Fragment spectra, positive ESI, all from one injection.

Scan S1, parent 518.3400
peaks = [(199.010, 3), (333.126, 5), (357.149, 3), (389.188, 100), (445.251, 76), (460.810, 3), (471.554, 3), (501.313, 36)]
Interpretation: Best ion formula, uncertain: C30H49NO4P+. This ion alone may not settle the call. (p = 0.73). Eluted at 11.3 min.
Assigned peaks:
  501.313: C30H46O4P+
  445.251: C26H38O4P+
  389.188: C22H30O4P+
  333.126: C18H22O4P+

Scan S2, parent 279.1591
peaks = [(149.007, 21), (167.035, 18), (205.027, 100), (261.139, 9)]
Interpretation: The ion is C16H23O4+. This scan alone may not settle the call. Some main peaks are unassigned, so the spectrum may be mixed. Eluted at 11.4 min.

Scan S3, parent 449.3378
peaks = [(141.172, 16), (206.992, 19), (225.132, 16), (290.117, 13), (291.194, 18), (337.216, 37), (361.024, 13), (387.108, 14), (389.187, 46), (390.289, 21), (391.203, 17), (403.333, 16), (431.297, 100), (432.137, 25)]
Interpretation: Best ion formula, uncertain: C26H45N2O4+. This scan alone may not settle the call. Some main peaks are unassigned, so the spectrum may be mixed. Eluted at 11.5 min.

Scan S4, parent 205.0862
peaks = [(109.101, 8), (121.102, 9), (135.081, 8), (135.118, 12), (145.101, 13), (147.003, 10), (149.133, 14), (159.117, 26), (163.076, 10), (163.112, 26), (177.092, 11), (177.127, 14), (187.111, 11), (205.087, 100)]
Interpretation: Best ion formula, uncertain: C12H13O3+. This scan alone may not settle the call. Eluted at 11.6 min.

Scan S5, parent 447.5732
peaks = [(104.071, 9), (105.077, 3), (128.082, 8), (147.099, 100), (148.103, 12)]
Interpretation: Low-mass fragments fit 128.082 C5H10N3O+, 104.071 C4H10NO2+. Eluted at 11.7 min.

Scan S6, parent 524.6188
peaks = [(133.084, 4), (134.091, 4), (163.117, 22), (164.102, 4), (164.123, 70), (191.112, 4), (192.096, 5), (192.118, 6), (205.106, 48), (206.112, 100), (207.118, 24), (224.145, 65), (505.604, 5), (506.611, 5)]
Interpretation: Reads as inorganic or metal-containing ion. This scan alone may not settle the call. (p = 0.78). Eluted at 11.8 min.

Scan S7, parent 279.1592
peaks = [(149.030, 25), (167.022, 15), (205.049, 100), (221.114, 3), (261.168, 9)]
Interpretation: The ion is C16H23O4+. This scan alone may not settle the call. Some main peaks are unassigned, so the spectrum may be mixed. Eluted at 11.8 min.

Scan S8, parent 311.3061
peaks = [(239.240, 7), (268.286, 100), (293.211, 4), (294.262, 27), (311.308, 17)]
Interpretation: Best ion formula, uncertain: C19H39N2O+. This scan alone may not settle the call. Eluted at 11.9 min.

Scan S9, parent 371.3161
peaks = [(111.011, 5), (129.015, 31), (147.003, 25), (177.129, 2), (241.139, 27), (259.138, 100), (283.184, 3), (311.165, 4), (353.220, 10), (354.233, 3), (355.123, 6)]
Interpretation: The ion is C22H43O4+. This scan alone may not settle the call. Some main peaks are unassigned, so the spectrum may be mixed. Eluted at 11.9 min.

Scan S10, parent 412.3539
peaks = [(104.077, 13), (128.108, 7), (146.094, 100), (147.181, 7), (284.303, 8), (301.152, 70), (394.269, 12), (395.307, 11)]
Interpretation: The ion is C23H46N3O3+. This scan alone may not settle the call. Eluted at 12.1 min.

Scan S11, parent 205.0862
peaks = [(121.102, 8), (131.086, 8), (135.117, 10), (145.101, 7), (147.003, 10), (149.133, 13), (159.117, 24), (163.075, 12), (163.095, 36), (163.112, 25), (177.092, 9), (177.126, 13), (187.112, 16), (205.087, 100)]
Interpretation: Best ion formula, uncertain: C12H13O3+. This scan alone may not settle the call. Eluted at 12.2 min.

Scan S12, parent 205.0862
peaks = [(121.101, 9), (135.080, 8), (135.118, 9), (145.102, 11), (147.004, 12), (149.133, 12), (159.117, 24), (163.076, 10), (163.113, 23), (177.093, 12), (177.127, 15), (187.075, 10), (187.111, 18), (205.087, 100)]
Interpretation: Best ion formula, uncertain: C12H13O3+. This scan alone may not settle the call. Eluted at 12.7 min.

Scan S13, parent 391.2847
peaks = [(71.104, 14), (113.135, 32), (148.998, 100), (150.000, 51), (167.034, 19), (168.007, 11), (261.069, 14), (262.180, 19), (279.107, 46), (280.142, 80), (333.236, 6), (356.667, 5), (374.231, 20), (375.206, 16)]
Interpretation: Best ion formula, uncertain: C24H39O4+. Some main peaks are unassigned, so the spectrum may be mixed. Eluted at 12.7 min.

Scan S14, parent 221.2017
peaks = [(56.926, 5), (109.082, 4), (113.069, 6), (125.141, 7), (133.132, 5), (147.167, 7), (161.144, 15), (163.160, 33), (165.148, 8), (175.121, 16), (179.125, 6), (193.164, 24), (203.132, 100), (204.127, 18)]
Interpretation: Best ion formula, uncertain: C14H25N2+. This scan alone may not settle the call. Eluted at 12.8 min.

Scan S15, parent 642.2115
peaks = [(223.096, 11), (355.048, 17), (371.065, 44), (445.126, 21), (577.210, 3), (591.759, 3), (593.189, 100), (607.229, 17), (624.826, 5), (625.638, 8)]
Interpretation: Reads as siloxane background ion. This scan alone may not settle the call. (p = 0.93). Eluted at 13.0 min.

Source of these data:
Organism or sample type: Homo sapiens
MS platform: LTQ Velos ETD
Clinical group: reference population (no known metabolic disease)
Material: cerebrospinal fluid
Method: lipidomics LC-MS/MS positive mode
Project: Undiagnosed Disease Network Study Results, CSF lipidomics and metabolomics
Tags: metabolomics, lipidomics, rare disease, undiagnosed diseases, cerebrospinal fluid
